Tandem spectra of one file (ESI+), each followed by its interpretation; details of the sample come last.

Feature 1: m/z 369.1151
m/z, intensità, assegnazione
145.0860, 100.0, C7H13O3+
369.1155, 27.3, C15H22NaO9+ precursor
127.0754, 18.8, C7H11O2+
71.0494, 10.8, C4H7O+
131.0704, 8.4, C6H11O3+
191.0915, 7.5, C8H15O5+
167.0704, 4.8, C9H11O3+
137.0597, 4.4, C8H9O2+
127.0391, 3.7, 
113.0598, 3.5, 
335.1342, 3.2, 
95.0857, 3.0, 
97.0284, 2.7, 
85.0285, 2.7, 
Identity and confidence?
Likely formula C15H22O9 ([M+Na]+, ion C15H22NaO9+). A better scan would help confirm this. (p = 0.72). tR 95 s.

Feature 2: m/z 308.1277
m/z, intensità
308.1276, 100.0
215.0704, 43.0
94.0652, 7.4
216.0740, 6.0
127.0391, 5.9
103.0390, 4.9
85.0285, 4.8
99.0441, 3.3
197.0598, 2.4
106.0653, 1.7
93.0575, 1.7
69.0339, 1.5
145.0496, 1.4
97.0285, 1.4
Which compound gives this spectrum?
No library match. Ranked ion formulas (unconfirmed): C19H18NO3+ (87% of fragment height); C11H22N3O5S+ (97% of fragment height). Top candidate: [M+H]+ of C19H17NO3. If C19H18NO3+: main product ions: 215.0704 C13H11O3+, 197.0598 C13H9O2+, 127.0391 C6H7O3+, 103.0390 C4H7O3+, 99.0441 C5H7O2+, 94.0652 C6H8N+, 85.0285 C4H5O2+. tR 96 s.

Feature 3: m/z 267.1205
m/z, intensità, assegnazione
267.1201, 100.0, C12H20NaO5+ precursor
209.1174, 39.5, C12H17O3+
99.0441, 17.8, C5H7O2+
249.1485, 16.3, 
125.0597, 10.7, C7H9O2+
249.1113, 10.6, C12H18NaO4+
191.1068, 10.3, C12H15O2+
185.0809, 9.5, C9H13O4+
109.0648, 9.1, C7H9O+
123.0805, 9.0, 
95.0491, 8.1, C6H7O+
231.1379, 8.1, 
149.0962, 8.1, C10H13O+
121.1013, 7.0, 
What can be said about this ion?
Likely formula C12H20O5 ([M+Na]+, ion C12H20NaO5+). (p = 0.85). tR 96 s.

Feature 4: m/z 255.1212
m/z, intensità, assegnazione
255.1206, 100.0, C11H20NaO5+ precursor
99.0441, 26.3, C5H7O2+
109.0648, 22.3, C7H9O+
95.0492, 19.6, C6H7O+
219.1526, 18.9, 
237.1623, 18.7, 
149.0962, 17.8, C10H13O+
237.1123, 17.2, 
177.0910, 16.8, C11H13O2+
135.0805, 16.2, 
219.1018, 13.7, 
125.0597, 13.7, C7H9O2+
191.1066, 12.7, 
97.0648, 12.2, C6H9O+
Best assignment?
Likely formula C11H20O5 ([M+Na]+, ion C11H20NaO5+). A better scan would help confirm this. (p = 0.75). tR 96 s.

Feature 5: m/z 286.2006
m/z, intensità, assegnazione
104.1070, 100.0, C5H14NO+
286.2009, 84.0, C15H28NO4+ precursor
125.0598, 15.6, C7H9O2+
209.1174, 15.0, C12H17O3+
251.1277, 7.8, 
99.0441, 7.5, C5H7O2+
139.0754, 4.9, C8H11O2+
105.1103, 4.8, 
109.0649, 4.7, C7H9O+
95.0492, 4.6, C6H7O+
123.0805, 4.5, 
233.1175, 4.4, 
127.0755, 4.3, C7H11O2+
97.0649, 4.2, C6H9O+
Which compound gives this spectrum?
Likely formula C15H28NO4 ([M]+, ion C15H28NO4+). (p = 0.76). tR 97 s.

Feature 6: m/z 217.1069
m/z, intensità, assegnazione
183.1017, 100.0, 
99.0441, 64.0, C5H7O2+
181.0860, 52.0, C10H13O3+
143.0704, 35.9, C7H11O3+
165.0912, 28.3, 
199.0966, 20.7, C10H15O4+
69.0702, 18.2, C5H9+
97.0649, 17.4, C6H9O+
155.1066, 15.6, C9H15O2+
123.0804, 14.6, 
217.1068, 13.8, C10H17O5+ precursor
95.0492, 13.2, C6H7O+
111.0805, 11.4, C7H11O+
72.0811, 11.3, 
Best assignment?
Likely formula C10H16O5 ([M+H]+, ion C10H17O5+). A better scan would help confirm this. (p = 0.72). tR 97 s.

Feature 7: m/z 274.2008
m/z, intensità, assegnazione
139.0390, 100.0, C7H7O3+
95.0492, 94.6, C6H7O+
99.0441, 87.6, C5H7O2+
153.0911, 87.6, 
211.1330, 52.9, C12H19O3+
109.0648, 52.4, C7H9O+
111.0805, 48.5, C7H11O+
127.0754, 48.3, C7H11O2+
239.1278, 45.4, 
221.1173, 41.1, 
107.0492, 39.6, C7H7O+
149.0597, 37.8, C9H9O2+
101.0597, 35.5, C5H9O2+
179.1066, 35.1, C11H15O2+
Annotation?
Ion formula probably C14H28NO4+. A better scan would help confirm this. (p = 0.78). tR 98 s.

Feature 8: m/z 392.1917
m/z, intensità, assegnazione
213.1123, 100.0, C11H17O4+
167.0704, 66.7, C9H11O3+
163.0755, 35.8, C10H11O2+
195.1017, 35.4, C11H15O3+
107.0492, 11.7, C7H7O+
214.1157, 11.3, 
149.0235, 7.0, C8H5O3+
135.0805, 6.8, 
168.0737, 6.0, 
85.0285, 4.4, C4H5O2+
196.1052, 3.9, 
127.0392, 3.5, 
164.0789, 3.3, 
137.0598, 2.4, 
Identity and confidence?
Tentatively Dihydrosyringin, COc1cc(CCCO)cc(OC)c1OC1OC(CO)C(O)C(O)C1O or a related isomer (C17H26O9, [M+NH4]+). Class: Organooxygen compounds. (p = 0.62). tR 98 s.
Chance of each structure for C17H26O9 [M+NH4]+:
- Dihydrosyringin, COc1cc(CCCO)cc(OC)c1OC1OC(CO)C(O)C(O)C1O 0.62
- something else 0.38

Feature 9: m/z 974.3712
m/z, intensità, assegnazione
185.0810, 100.0, C9H13O4+
209.0810, 22.4, C11H13O4+
281.1016, 16.3, C14H17O6+
227.0916, 14.6, C11H15O5+
115.0390, 9.6, C5H7O3+
153.0547, 7.7, C8H9O3+
186.0842, 7.4, 
133.0496, 7.1, C5H9O4+
197.0809, 6.0, C10H13O4+
194.0575, 5.6, 
251.0912, 5.1, C13H15O5+
97.0284, 5.0, C5H5O2+
263.0911, 4.5, C14H15O5+
167.0703, 4.1, C9H11O3+
What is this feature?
Ion formula probably C40H64NO26+. (p = 0.67). tR 99 s.

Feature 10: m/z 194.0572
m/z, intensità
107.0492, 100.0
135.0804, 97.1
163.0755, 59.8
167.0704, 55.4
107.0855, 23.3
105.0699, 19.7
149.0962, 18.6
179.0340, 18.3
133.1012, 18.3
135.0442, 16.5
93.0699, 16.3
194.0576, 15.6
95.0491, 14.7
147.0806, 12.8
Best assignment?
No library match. Formula: undetermined. tR 99 s.

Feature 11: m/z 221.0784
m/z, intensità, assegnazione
221.0786, 100.0, C10H14NaO4+ precursor
161.0963, 29.3, 
175.0753, 24.0, 
203.1067, 19.3, 
133.0648, 18.9, C9H9O+
175.1117, 16.6, 
133.1011, 15.8, 
135.0804, 15.6, 
119.0854, 12.0, C9H11+
107.0492, 11.7, C7H7O+
105.0700, 11.5, C8H9+
163.0753, 11.3, C10H11O2+
163.1118, 10.7, 
95.0490, 10.3, C6H7O+
Identity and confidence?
Likely formula C10H14O4 ([M+Na]+, ion C10H14NaO4+). A better scan would help confirm this. (p = 0.84). tR 102 s.

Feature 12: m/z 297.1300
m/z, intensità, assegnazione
297.1300, 100.0, C13H22NaO6+ precursor
155.0316, 15.7, C5H8NaO4+
99.0441, 11.4, C5H7O2+
165.0894, 10.1, C8H14NaO2+
109.0648, 8.0, C7H9O+
279.1205, 7.4, C13H20NaO5+
95.0491, 6.6, C6H7O+
126.0551, 5.4, 
181.0847, 4.6, 
123.0805, 4.4, 
125.0599, 4.4, C7H9O2+
111.0806, 4.4, C7H11O+
239.1254, 4.2, C11H20NaO4+
151.0751, 4.1, C9H11O2+
Which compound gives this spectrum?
Likely formula C13H22O6 ([M+Na]+, ion C13H22NaO6+). (p = 0.84). tR 102 s.

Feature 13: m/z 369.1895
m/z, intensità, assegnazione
369.1885, 100.0, C19H29O7+ precursor
123.1169, 9.5, C9H15+
85.0285, 9.1, C4H5O2+
351.1788, 6.5, C19H27O6+
145.0860, 5.8, C7H13O3+
207.1379, 5.3, C13H19O2+
189.1270, 5.0, C13H17O+
250.1158, 4.8, 
140.0684, 3.6, 
83.0492, 3.6, C5H7O+
104.1070, 3.5, 
99.0439, 3.3, C5H7O2+
145.1014, 2.8, C11H13+
220.1050, 2.6, 
Which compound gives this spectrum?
The ion is C19H29O7+. A better scan would help confirm this. (p = 0.94). tR 103 s.

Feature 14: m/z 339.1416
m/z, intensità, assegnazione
339.1420, 100.0, C15H24NaO7+ precursor
321.1312, 9.0, C15H22NaO6+
99.0439, 8.2, C5H7O2+
141.0910, 7.6, C8H13O2+
109.0648, 7.6, C7H9O+
95.0491, 7.4, C6H7O+
123.0804, 7.0, 
95.0854, 6.4, C7H11+
125.0962, 4.7, 
83.0491, 4.7, C5H7O+
81.0701, 4.5, C6H9+
93.0702, 4.3, C7H9+
69.0340, 4.2, C4H5O+
127.0755, 4.1, C7H11O2+
What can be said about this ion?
Ion formula probably C15H24NaO7+. A better scan would help confirm this. (p = 0.78). tR 103 s.

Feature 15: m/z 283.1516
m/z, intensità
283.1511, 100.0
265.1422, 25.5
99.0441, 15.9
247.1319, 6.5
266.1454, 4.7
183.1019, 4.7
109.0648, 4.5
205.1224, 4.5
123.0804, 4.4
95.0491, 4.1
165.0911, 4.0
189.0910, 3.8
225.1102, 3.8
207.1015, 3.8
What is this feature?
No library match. Ranked ion formulas (unconfirmed): C13H24NaO5+ (91% of fragment height). Top candidate: [M+Na]+ of C13H24O5. If C13H24NaO5+: assigned ions: 265.1422 C13H22NaO4+, 225.1102 C10H18NaO4+, 205.1224 C13H17O2+, 183.1019 C10H15O3+, 165.0911 C10H13O2+, 109.0648 C7H9O+, 99.0441 C5H7O2+, 95.0491 C6H7O+. Losses from the precursor: H2O to 265.1422, 2 H2O to 247.1319. tR 104 s.

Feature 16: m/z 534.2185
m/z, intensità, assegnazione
251.1252, 100.0, 
307.1158, 65.9, C16H19O6+
249.1118, 63.4, C14H17O4+
338.1313, 48.4, 
349.1286, 47.3, 
277.1043, 45.8, 
167.0707, 43.8, C9H11O3+
281.1350, 37.5, 
320.1203, 30.5, C9H22NO11+
291.1208, 29.6, C16H19O5+
267.1194, 28.8, 
279.1202, 24.5, 
231.1010, 22.1, C14H15O3+
217.0856, 21.2, C13H13O3+
Best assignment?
Ion formula probably C23H36NO13+. A better scan would help confirm this. (p = 0.82). tR 105 s.

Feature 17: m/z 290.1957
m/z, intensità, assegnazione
243.0651, 100.0, 
237.1123, 79.0, 
183.1017, 78.1, 
139.0390, 59.1, C7H7O3+
149.0234, 50.8, 
99.0441, 49.0, C5H7O2+
215.0706, 48.1, 
195.1017, 46.9, C11H15O3+
255.1223, 43.9, 
123.0440, 34.6, C7H7O2+
290.1955, 31.3, C14H28NO5+ precursor
271.0598, 31.0, 
165.0913, 29.5, 
123.0805, 29.0, 
What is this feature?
Ion formula probably C14H28NO5+. A better scan would help confirm this. (p = 0.75). tR 105 s.

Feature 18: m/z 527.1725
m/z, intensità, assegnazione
283.1512, 100.0, C13H24NaO5+
527.1733, 68.0, C22H32NaO13+ precursor
267.1205, 66.7, C12H20NaO5+
281.1358, 43.8, C13H22NaO5+
293.1173, 28.1, C19H17O3+
269.1355, 27.5, C12H22NaO5+
317.1378, 26.2, 
140.0683, 26.0, 
185.0807, 22.4, C9H13O4+
215.0708, 21.5, C13H11O3+
268.1244, 18.8, 
137.0597, 16.4, C8H9O2+
282.1389, 16.2, 
265.1422, 14.8, 
What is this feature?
Ion formula probably C22H32NaO13+. (p = 0.67). tR 106 s.

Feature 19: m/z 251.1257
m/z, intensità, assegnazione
251.1258, 100.0, C12H20NaO4+ precursor
123.0805, 18.5, 
233.1175, 18.1, 
99.0441, 16.8, C5H7O2+
109.0649, 16.2, C7H9O+
95.0492, 14.5, C6H7O+
169.1222, 13.2, C10H17O2+
173.0963, 12.8, C12H13O+
93.0700, 12.4, C7H9+
125.0598, 11.4, C7H9O2+
145.1012, 11.3, C11H13+
191.1069, 11.2, C12H15O2+
205.1226, 11.2, 
121.0648, 11.2, C8H9O+
What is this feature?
Ion formula probably C12H20NaO4+. A better scan would help confirm this. (p = 0.85). tR 106 s.

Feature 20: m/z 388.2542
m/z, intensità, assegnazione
89.0598, 100.0, C4H9O2+ (*CCOCCO)
133.0860, 56.5, 
177.1123, 15.4, C8H17O4+ (*CCOCCOCCOCCO)
371.2279, 13.3, C16H35O9+
90.0631, 4.7, 
87.0441, 4.1, C4H7O2+
95.0856, 4.0, C7H11+
134.0893, 3.4, 
207.1381, 3.2, 
149.0964, 3.0, 
372.2314, 2.6, 
327.2015, 2.0, 
123.0805, 2.0, 
Which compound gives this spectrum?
Likely Octaethylene glycol, OCCOCCOCCOCCOCCOCCOCCOCCO (C16H34O9, [M+NH4]+). Class: Organooxygen compounds. (p = 0.89). tR 107 s.
Chance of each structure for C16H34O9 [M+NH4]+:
- Octaethylene glycol, OCCOCCOCCOCCOCCOCCOCCOCCO 0.89
- something else 0.11

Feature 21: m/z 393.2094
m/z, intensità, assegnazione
393.2099, 100.0, C16H34NaO9+ precursor
135.1169, 21.7, C10H15+
195.1383, 4.6, C12H19O2+
99.0440, 3.8, C5H7O2+
273.0760, 3.4, 
177.1278, 3.1, C12H17O+
127.0390, 3.0, C6H7O3+
195.1013, 3.0, C11H15O3+
109.0649, 2.8, C7H9O+
95.0493, 2.8, C6H7O+
125.0599, 2.6, C7H9O2+
133.1010, 2.6, 
123.0801, 2.5, 
85.0285, 2.5, C4H5O2+
What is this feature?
Likely Octaethylene glycol, OCCOCCOCCOCCOCCOCCOCCOCCO (C16H34O9, [M+Na]+). Class: Organooxygen compounds. This ion alone may not settle the call. (p = 0.81). tR 108 s.

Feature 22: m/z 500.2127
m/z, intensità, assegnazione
315.1221, 100.0, 
283.0962, 93.1, 
351.1441, 90.3, C18H23O7+
333.1332, 63.0, C18H21O6+
239.1067, 45.6, C16H15O2+
303.1222, 20.0, C17H19O5+
352.1477, 19.7, 
316.1262, 19.5, 
255.1012, 17.1, C16H15O3+
284.0998, 16.7, 
334.1369, 12.4, 
153.1275, 12.1, C10H17O+
171.1381, 11.0, C10H19O2+
205.0859, 10.5, C12H13O3+
Best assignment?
Likely formula C23H30O11 ([M+NH4]+, ion C23H34NO11+). (p = 0.95). tR 109 s.

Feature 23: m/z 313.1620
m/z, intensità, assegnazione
313.1620, 100.0, C14H26NaO6+ precursor
151.0391, 35.6, C8H7O3+
99.0441, 23.6, C5H7O2+
123.0418, 21.2, C5H8NaO2+
125.0597, 19.1, C7H9O2+
209.1170, 18.0, C12H17O3+
109.0648, 17.2, C7H9O+
95.0492, 15.9, C6H7O+
123.0804, 15.1, 
151.0754, 14.2, C9H11O2+
71.0494, 13.6, C4H7O+
295.1533, 13.5, C14H24NaO5+
95.0855, 12.5, C7H11+
169.0495, 11.7, C8H9O4+
Best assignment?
Likely formula C14H26O6 ([M+Na]+, ion C14H26NaO6+). A better scan would help confirm this. (p = 0.80). tR 110 s.

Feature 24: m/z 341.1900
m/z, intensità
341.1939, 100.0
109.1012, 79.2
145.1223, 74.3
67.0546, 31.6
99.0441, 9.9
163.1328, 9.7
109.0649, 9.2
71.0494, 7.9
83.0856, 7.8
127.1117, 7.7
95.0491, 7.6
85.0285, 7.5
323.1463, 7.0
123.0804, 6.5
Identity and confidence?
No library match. Formula: undetermined. Low-mass fragments fit 163.1328 C8H19O3+, 109.1012 C8H13+, 85.0285 C4H5O2+, 83.0856 C6H11+, 67.0546 C5H7+. tR 110 s.

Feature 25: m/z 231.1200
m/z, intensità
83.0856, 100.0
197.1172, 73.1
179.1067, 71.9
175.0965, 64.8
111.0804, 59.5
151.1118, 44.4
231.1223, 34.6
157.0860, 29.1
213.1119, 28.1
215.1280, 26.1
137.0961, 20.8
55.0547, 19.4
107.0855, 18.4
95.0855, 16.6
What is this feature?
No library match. Formula: undetermined. Low-mass fragments fit 107.0855 C8H11+, 95.0855 C7H11+, 55.0547 C4H7+. tR 110 s.

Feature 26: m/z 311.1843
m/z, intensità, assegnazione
125.0962, 100.0, 
209.1172, 97.1, C12H17O3+
125.0598, 82.5, C7H9O2+
99.0441, 70.7, C5H7O2+
123.0804, 63.8, 
225.1121, 63.1, 
95.0855, 62.2, C7H11+
95.0492, 61.7, C6H7O+
93.0700, 60.3, C7H9+
109.0648, 60.2, C7H9O+
107.0856, 59.4, C8H11+
311.1825, 52.5, C15H28NaO5+ precursor
71.0495, 52.0, C4H7O+
163.1119, 50.6, C11H15O+
Identity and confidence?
Ion formula probably C15H28NaO5+. This ion alone may not settle the call. (p = 0.66). tR 110 s.

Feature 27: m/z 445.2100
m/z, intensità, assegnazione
265.1432, 100.0, C15H21O4+
103.0390, 51.0, C4H7O3+
89.0598, 40.6, C4H9O2+
193.0860, 26.3, C11H13O3+
133.0859, 26.2, 
247.1328, 22.1, C15H19O3+
111.0441, 19.4, C6H7O2+
87.0441, 18.0, C4H7O2+
104.1071, 17.9, 
175.0754, 16.9, C11H11O2+
283.1653, 15.2, 
266.1467, 14.0, 
127.0391, 10.9, C6H7O3+
95.0492, 10.7, C6H7O+
What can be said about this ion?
[M+H]+ of C21H32O10; probably dihydrophaseic acid 4-O-glucoside, CC(C=CC1(O)C2(C)COC1(C)CC(OC1OC(CO)C(O)C(O)C1O)C2)=CC(=O)O or a near isomer. Class: Prenol lipids. (p = 0.73). tR 110 s.
Chance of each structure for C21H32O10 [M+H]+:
- dihydrophaseic acid 4-O-glucoside, CC(C=CC1(O)C2(C)COC1(C)CC(OC1OC(CO)C(O)C(O)C1O)C2)=CC(=O)O 0.73
- something else 0.27

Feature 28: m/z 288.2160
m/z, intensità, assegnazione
154.1227, 100.0, C9H16NO+
207.1381, 46.5, C13H19O2+
149.0962, 30.2, C10H13O+
246.1700, 29.2, C12H24NO4+
99.0441, 24.5, C5H7O2+
109.1012, 23.1, C8H13+
101.0598, 22.5, C5H9O2+
228.1596, 18.2, C12H22NO3+
137.0961, 18.1, C9H13O+
225.1487, 14.9, C13H21O3+
235.1329, 13.3, 
109.0648, 12.7, C7H9O+
143.1068, 11.7, C8H15O2+
123.0804, 11.3, 
What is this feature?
Ion formula probably C15H30NO4+. (p = 0.65). tR 111 s.

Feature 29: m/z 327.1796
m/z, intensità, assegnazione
327.1778, 100.0, C17H27O6+ precursor
99.0441, 48.6, C5H7O2+
85.0285, 41.9, C4H5O2+
95.0492, 41.5, C6H7O+
109.0649, 41.3, C7H9O+
123.0805, 40.7, 
125.0962, 35.5, 
125.0597, 28.3, C7H9O2+
71.0494, 26.3, C4H7O+
107.0856, 26.3, C8H11+
97.0649, 24.5, C6H9O+
95.0856, 22.4, C7H11+
153.0910, 22.2, C9H13O2+
127.0753, 22.2, C7H11O2+
What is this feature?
Ion formula probably C17H27O6+. This ion alone may not settle the call. (p = 0.77). tR 112 s.

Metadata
Organism: Homo sapiens
Instrument: Q Exactive
Method: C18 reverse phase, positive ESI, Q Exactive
Time: day 7
Extract: ethanol-water (9:1)
Material: oral cavity swab
